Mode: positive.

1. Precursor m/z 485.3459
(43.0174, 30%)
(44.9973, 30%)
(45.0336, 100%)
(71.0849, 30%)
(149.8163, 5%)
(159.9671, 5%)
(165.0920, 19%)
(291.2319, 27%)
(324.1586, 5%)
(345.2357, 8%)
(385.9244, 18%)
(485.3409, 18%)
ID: Tentative formulas, best first: C27H49O7+ (64% of fragment height). If right, neutral C27H48O7, [M+H]+. Under C27H49O7+: fragment formulas: 291.2319 C19H31O2+, 71.0849 C5H11+, 45.0336 C2H5O+, 44.9973 CHO2+, 43.0174 C2H3O+. It comes off at 28.4 min. Energy setting: 20.

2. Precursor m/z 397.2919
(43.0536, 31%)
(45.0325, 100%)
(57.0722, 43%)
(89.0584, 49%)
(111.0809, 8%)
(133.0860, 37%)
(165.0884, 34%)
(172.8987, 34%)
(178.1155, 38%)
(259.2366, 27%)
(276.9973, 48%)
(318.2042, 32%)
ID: Small ions: 133.0860 C6H13O3+, 43.0536 C3H7+. Commonly read as 133.0860 (polyethylene glycol unit), though other structures fit. It comes off at 28.4 min. Energy setting: 20.

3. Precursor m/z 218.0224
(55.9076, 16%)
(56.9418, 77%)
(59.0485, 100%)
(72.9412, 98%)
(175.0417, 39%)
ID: Reads as inorganic or metal-containing ion. This scan alone may not settle the call. Estimated probability 0.78. It comes off at 28.4 min. Energy setting: 20.

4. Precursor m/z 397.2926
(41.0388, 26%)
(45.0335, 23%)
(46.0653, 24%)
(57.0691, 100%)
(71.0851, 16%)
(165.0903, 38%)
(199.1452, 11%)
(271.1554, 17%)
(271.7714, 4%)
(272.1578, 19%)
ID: Small ions: 71.0851 C5H11+, 57.0691 C4H9+, 46.0653 C2H8N+, 45.0335 C2H5O+, 41.0388 C3H5+. It comes off at 28.4 min. Energy setting: 20.

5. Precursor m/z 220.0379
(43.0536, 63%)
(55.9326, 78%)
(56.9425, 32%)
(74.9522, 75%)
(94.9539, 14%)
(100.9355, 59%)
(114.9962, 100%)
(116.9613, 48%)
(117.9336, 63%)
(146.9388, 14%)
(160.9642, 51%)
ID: Reads as inorganic or metal-containing ion. Estimated probability 0.65. It comes off at 28.4 min. Energy setting: 20.

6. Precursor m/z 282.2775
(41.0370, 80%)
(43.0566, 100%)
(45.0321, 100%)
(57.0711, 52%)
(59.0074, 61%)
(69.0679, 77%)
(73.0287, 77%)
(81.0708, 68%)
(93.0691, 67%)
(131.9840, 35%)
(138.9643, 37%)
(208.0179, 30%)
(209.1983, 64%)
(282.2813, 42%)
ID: Ion formula C18H36NO+; adduct and structure open. This scan alone may not settle the call. Some main peaks are unassigned, so the spectrum may be mixed. It comes off at 28.4 min. Energy setting: 20.

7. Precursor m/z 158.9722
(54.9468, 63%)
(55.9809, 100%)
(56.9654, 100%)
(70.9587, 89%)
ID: Reads as inorganic or metal-containing ion. Estimated probability 0.65. It comes off at 28.4 min. Energy setting: 20.

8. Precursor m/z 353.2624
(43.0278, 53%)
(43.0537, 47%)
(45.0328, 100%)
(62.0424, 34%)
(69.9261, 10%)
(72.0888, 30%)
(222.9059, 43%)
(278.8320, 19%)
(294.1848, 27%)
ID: Small ions: 45.0328 C2H5O+, 43.0537 C3H7+. It comes off at 28.3 min. Energy setting: 20.

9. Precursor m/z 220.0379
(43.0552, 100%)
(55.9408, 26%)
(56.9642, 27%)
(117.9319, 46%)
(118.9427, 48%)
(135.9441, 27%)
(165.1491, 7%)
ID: Reads as inorganic or metal-containing ion. Estimated probability 0.65. It comes off at 28.4 min. Energy setting: 20.

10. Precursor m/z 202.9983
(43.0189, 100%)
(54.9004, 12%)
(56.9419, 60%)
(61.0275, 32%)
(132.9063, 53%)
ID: Neutral losses: C6H10O4 to 56.9419. Small ions: 61.0275 C2H5O2+. It comes off at 28.4 min. Energy setting: 20.

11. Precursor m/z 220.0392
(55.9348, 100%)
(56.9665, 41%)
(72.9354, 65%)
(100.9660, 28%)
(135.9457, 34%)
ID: Reads as inorganic or metal-containing ion. Estimated probability 0.65. It comes off at 28.4 min. Energy setting: 20.

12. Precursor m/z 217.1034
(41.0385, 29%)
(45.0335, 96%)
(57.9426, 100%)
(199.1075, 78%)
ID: Reads as inorganic or metal-containing ion. This scan alone may not settle the call. Estimated probability 0.78. It comes off at 28.4 min. Energy setting: 20.

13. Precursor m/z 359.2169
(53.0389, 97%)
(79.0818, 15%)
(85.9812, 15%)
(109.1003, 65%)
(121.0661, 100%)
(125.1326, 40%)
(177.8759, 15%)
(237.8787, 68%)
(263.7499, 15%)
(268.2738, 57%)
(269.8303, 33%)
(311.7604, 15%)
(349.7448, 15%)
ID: Small ions: 125.1326 C9H17+, 109.1003 C8H13+, 53.0389 C4H5+. It comes off at 28.4 min. Energy setting: 20.

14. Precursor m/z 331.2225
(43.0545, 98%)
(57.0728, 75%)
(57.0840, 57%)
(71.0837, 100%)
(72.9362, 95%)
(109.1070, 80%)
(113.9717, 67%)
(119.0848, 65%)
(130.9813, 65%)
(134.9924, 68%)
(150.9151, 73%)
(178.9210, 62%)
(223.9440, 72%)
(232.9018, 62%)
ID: Small ions: 119.0848 C9H11+, 43.0545 C3H7+. It comes off at 28.4 min. Energy setting: 20.

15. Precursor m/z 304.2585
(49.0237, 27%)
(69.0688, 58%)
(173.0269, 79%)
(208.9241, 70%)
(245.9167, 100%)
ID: Best ion formula, uncertain: C18H35NNaO+. This ion alone may not settle the call. It comes off at 28.4 min. Energy setting: 20.

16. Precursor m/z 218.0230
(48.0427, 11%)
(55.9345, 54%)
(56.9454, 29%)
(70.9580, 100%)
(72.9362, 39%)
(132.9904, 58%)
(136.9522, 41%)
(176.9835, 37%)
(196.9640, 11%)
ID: Reads as inorganic or metal-containing ion. Estimated probability 0.65. It comes off at 28.5 min. Energy setting: 20.

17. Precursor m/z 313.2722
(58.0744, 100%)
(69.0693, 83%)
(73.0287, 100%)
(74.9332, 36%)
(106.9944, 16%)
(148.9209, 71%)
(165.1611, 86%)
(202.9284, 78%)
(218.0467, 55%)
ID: Best ion formula, uncertain: C19H37O3+. Some main peaks are unassigned, so the spectrum may be mixed. It comes off at 28.4 min. Energy setting: 20.

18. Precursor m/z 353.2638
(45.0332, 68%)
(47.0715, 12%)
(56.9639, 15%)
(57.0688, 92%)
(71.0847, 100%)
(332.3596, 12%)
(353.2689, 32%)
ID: Small ions: 71.0847 C5H11+, 45.0332 C2H5O+. It comes off at 28.4 min. Energy setting: 20.

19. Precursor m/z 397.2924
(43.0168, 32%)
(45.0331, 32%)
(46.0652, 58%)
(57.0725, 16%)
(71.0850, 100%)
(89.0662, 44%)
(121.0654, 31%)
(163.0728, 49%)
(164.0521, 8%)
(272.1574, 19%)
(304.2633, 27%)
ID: Small ions: 71.0850 C5H11+, 46.0652 C2H8N+, 45.0331 C2H5O+. It comes off at 28.4 min. Energy setting: 20.

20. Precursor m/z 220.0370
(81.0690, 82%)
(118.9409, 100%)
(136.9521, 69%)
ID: Reads as inorganic or metal-containing ion. This scan alone may not settle the call. Estimated probability 0.78. It comes off at 28.4 min. Energy setting: 20.

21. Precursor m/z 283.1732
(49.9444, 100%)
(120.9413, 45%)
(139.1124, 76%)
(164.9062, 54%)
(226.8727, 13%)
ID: Best ion formula, uncertain: C12H27O7+. This scan alone may not settle the call. Some main peaks are unassigned, so the spectrum may be mixed. It comes off at 28.4 min. Energy setting: 20.

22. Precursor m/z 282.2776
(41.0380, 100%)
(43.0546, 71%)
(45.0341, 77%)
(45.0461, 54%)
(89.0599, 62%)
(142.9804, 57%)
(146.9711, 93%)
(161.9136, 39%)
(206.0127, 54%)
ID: Best ion formula, uncertain: C18H36NO+. Some main peaks are unassigned, so the spectrum may be mixed. It comes off at 28.4 min. Energy setting: 20.

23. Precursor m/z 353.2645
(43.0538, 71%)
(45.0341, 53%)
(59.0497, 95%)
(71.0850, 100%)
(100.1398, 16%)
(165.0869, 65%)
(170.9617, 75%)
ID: Small ions: 71.0850 C5H11+, 43.0538 C3H7+. It comes off at 28.4 min. Energy setting: 20.

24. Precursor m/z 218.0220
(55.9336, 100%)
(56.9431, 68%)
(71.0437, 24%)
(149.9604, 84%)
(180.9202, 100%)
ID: Reads as inorganic or metal-containing ion. Estimated probability 0.65. It comes off at 28.4 min. Energy setting: 20.

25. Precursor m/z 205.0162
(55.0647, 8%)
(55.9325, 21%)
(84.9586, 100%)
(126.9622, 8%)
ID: Reads as inorganic or metal-containing ion. Estimated probability 0.65. It comes off at 28.4 min. Energy setting: 20.

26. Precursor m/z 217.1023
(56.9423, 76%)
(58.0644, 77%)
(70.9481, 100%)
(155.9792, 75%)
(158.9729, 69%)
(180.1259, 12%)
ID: Reads as inorganic or metal-containing ion. This scan alone may not settle the call. Estimated probability 0.76. It comes off at 28.5 min. Energy setting: 20.

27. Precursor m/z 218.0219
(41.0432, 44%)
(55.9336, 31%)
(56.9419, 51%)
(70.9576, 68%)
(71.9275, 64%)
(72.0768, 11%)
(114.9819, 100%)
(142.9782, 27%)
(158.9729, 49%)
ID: Reads as inorganic or metal-containing ion. Estimated probability 0.65. It comes off at 28.5 min. Energy setting: 20.

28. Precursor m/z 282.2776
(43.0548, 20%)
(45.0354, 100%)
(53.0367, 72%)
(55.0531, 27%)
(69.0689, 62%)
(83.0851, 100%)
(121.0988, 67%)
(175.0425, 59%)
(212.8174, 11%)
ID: Best ion formula, uncertain: C18H36NO+. Some main peaks are unassigned, so the spectrum may be mixed. It comes off at 28.5 min. Energy setting: 20.

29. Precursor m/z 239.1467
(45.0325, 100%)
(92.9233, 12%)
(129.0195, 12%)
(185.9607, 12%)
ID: Ion C10H23O6+, likely [M+H]+ of C10H22O6; structure open. Likely class: Organooxygen compounds. This scan alone may not settle the call. Estimated probability 0.86. It comes off at 28.4 min. Energy setting: 20.
Chance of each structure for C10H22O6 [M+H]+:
- pentaethylene glycol, OCCOCCOCCOCCOCCO (24%)
- none of these (76%)
Assigned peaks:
- 45.0325: C2H5O+ (loss of C8H18O5)

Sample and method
Organism: Homo sapiens
MS platform: Bruker TIMS tof MS
This injection: extract: FASP residue (concentrate); material: urine; chromatography: Reversed phase; Bruker Intensity Solo 1.8 C18-2 (2.1 × 100 mm 1.8 μm 90 Å)
Dataset: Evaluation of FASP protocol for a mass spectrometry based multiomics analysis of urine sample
